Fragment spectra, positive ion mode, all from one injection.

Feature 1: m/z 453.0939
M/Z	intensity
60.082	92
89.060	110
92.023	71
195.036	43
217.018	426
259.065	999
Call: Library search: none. Ranked ion formulas (unconfirmed): C14H23N4O9P2+ (76% of fragment height). Fragments with one fitting formula: 89.060 C4H9O2+, 60.082 C3H10N+. Observed at 1281 s.

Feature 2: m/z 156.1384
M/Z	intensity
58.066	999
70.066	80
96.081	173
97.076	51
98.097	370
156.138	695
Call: [M+H]+ of C9H17NO; best candidate, uncertain: Triacetonamine, CC1(C)CC(=O)CC(C)(C)N1. Observed at 1281 s.
Chance of each structure for C9H17NO [M+H]+: 66% Triacetonamine, CC1(C)CC(=O)CC(C)(C)N1 | 34% other
Annotated peaks: 58.066: C3H8N+ (loss of C6H10O) | 70.066: C4H8N+ (loss of C5H10O) | 96.081: C6H10N+ (loss of C3H8O) | 98.097: C6H12N+ (loss of C3H6O) | 156.138: C9H18NO+ (precursor)

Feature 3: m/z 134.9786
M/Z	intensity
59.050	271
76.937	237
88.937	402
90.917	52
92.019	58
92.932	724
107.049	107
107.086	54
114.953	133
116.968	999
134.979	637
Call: Reads as inorganic or metal-containing ion. Observed at 1284 s.

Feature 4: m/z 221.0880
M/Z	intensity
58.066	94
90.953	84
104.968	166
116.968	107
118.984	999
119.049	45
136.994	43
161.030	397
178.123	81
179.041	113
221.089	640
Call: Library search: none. No formula scored well. Neutral losses: C3H6 to 179.041. Observed at 1285 s.

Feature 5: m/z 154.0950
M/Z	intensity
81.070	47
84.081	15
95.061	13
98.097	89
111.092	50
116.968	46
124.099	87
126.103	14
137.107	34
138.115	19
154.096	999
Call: Ion formula C5H13N3NaO+; adduct and structure open. This ion alone may not settle the call. Observed at 1286 s.

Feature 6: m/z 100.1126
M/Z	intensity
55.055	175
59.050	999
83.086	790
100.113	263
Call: Ion formula C6H14N+; adduct and structure open. Observed at 1287 s.

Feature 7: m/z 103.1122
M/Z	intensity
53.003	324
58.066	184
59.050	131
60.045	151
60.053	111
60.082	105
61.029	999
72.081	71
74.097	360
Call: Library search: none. No formula scored well. Fragments with one fitting formula: 74.097 C4H12N+, 72.081 C4H10N+. Observed at 1290 s.

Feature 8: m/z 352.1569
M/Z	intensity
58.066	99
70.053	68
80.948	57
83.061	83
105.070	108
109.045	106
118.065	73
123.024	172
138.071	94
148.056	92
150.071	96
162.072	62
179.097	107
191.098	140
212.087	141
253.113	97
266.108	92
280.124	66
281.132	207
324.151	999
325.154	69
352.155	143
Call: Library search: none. No formula scored well. Fragments with one fitting formula: 118.065 C8H8N+, 105.070 C8H9+, 83.061 C4H7N2+, 58.066 C3H8N+. Observed at 1294 s.

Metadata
Organism or sample type: Homo sapiens
Instrument: Q-Exactive MS
Study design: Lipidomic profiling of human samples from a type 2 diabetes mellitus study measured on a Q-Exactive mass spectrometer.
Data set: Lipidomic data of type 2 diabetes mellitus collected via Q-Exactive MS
Tags: metabolomics
